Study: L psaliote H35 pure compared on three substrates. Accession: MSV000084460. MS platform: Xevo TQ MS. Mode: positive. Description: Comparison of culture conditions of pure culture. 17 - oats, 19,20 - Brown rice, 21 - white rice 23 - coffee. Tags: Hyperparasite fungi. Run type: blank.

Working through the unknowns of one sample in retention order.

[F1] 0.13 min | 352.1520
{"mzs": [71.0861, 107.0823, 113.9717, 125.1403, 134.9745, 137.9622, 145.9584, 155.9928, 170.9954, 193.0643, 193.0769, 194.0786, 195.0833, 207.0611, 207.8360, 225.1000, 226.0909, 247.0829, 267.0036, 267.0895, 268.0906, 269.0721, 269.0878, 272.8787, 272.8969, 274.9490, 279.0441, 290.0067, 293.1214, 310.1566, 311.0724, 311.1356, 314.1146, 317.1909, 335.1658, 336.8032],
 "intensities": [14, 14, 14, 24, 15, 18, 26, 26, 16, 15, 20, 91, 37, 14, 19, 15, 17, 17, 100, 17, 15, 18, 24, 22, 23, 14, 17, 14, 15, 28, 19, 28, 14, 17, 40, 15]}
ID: Unassigned.

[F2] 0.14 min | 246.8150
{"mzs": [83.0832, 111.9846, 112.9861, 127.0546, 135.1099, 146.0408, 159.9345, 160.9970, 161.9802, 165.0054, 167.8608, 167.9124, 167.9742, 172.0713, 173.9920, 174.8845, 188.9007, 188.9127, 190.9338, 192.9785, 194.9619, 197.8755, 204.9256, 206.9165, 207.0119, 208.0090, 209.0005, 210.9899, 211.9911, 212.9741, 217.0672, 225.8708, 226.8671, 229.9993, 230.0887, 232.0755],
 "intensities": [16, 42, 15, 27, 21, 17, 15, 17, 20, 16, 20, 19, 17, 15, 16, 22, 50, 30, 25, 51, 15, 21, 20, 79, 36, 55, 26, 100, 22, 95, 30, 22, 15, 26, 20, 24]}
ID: Unassigned.

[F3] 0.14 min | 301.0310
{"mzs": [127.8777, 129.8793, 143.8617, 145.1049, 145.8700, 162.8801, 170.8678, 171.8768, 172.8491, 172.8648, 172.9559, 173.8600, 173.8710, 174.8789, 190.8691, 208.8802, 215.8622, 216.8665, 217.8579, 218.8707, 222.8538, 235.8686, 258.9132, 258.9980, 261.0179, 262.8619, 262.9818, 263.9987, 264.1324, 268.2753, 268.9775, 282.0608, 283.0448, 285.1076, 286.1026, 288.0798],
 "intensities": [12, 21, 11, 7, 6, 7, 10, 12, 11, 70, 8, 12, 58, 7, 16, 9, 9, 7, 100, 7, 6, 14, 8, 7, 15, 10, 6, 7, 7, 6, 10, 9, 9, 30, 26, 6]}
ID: Reads as inorganic or metal-containing ion. Estimated probability 0.80.

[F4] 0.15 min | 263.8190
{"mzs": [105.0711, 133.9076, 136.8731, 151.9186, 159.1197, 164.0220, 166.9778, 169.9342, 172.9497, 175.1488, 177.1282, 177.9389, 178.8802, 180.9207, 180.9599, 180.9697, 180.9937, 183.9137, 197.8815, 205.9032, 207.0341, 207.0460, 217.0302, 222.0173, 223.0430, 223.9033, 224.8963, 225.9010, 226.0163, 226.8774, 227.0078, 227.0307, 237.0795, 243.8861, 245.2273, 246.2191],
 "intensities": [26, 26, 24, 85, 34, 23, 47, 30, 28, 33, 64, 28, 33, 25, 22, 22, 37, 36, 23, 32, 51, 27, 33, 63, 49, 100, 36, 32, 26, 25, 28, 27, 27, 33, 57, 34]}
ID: Best ion formula, uncertain: C3BrKNO2S2+. Some main peaks are unassigned, so the spectrum may be mixed.

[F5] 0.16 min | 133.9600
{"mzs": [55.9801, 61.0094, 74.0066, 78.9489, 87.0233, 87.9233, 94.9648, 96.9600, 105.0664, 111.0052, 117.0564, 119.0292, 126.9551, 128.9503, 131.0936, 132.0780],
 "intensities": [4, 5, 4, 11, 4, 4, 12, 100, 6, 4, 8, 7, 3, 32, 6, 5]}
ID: Reads as inorganic or metal-containing ion. Estimated probability 0.80.

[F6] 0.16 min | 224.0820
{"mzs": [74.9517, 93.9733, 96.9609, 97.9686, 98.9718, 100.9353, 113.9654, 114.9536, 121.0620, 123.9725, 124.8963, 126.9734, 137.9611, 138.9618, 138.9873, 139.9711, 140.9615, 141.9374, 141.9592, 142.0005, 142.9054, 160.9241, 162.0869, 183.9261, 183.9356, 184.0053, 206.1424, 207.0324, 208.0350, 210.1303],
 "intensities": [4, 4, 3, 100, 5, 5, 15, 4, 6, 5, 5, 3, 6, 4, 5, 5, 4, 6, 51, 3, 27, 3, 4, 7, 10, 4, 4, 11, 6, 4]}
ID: Reads as inorganic or metal-containing ion. Estimated probability 0.80.

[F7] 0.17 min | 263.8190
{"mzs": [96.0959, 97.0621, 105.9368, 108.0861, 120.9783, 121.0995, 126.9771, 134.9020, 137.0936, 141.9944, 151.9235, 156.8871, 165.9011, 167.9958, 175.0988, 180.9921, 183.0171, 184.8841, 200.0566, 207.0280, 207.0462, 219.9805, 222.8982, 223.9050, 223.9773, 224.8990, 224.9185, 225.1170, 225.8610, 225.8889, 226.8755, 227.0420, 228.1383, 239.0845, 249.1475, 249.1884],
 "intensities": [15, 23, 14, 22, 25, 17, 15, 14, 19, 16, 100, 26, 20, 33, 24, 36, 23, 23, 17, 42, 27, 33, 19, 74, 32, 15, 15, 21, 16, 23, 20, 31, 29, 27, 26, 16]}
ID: Best ion formula, uncertain: C3BrKNO2S2+. Some main peaks are unassigned, so the spectrum may be mixed.

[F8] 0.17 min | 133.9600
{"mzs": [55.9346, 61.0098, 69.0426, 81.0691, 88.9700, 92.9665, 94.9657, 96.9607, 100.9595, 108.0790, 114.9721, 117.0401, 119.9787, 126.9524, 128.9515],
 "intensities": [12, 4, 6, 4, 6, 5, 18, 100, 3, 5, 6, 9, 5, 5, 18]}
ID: Reads as inorganic or metal-containing ion. Estimated probability 0.80.

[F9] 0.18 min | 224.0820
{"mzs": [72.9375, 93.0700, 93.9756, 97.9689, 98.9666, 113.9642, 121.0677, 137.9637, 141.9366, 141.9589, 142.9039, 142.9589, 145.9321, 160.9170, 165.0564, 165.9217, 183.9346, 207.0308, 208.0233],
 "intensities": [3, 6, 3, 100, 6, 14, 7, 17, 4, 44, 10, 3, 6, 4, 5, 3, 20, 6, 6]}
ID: Reads as inorganic or metal-containing ion. Estimated probability 0.80.

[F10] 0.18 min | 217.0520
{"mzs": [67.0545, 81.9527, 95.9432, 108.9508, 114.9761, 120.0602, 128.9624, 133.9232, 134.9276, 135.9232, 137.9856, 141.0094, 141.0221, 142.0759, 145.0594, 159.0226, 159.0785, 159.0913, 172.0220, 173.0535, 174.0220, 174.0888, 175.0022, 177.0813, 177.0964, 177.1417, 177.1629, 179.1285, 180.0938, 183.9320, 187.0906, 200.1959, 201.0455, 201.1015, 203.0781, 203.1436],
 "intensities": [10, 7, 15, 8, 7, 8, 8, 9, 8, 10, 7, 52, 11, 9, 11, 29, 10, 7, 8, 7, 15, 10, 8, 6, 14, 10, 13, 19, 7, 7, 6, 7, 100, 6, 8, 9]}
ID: Unknown.

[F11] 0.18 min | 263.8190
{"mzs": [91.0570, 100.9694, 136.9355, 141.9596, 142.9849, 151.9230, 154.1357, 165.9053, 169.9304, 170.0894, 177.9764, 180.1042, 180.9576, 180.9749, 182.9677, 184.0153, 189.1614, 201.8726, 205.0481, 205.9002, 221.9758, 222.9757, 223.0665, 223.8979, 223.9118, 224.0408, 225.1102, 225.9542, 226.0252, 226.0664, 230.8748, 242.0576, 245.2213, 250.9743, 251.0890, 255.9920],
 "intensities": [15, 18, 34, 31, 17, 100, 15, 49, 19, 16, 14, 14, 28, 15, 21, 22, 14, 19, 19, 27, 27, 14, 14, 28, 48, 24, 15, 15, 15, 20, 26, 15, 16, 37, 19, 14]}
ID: Best ion formula, uncertain: C3BrKNO2S2+. Some main peaks are unassigned, so the spectrum may be mixed.

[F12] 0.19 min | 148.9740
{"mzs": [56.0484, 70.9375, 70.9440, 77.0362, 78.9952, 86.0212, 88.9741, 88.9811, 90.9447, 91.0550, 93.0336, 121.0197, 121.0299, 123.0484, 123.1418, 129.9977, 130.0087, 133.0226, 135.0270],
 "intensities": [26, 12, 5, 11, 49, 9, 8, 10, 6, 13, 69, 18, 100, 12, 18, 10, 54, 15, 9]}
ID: No annotation.

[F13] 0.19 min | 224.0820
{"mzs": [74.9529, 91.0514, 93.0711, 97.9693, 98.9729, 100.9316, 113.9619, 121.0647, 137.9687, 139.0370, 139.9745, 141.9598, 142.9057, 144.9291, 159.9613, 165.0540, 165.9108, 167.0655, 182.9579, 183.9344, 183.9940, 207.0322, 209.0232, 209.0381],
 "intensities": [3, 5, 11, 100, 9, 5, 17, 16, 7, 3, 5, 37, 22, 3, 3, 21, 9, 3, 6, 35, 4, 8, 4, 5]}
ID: Reads as inorganic or metal-containing ion. Estimated probability 0.80.

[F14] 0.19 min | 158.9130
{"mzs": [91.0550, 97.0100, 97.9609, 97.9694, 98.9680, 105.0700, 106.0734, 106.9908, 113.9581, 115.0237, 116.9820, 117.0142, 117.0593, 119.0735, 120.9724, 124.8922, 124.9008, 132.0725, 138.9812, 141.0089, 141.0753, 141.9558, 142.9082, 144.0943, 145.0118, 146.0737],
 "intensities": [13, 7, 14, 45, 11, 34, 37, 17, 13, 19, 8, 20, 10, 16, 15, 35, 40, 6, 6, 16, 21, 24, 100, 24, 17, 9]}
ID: Not annotated.

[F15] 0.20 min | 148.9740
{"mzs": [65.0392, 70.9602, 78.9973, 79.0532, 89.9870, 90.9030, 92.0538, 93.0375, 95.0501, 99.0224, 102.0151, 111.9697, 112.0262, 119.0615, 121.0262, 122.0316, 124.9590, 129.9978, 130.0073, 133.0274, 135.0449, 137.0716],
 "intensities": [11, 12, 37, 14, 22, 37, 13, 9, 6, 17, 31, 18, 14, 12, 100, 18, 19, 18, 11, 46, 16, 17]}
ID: Unknown.
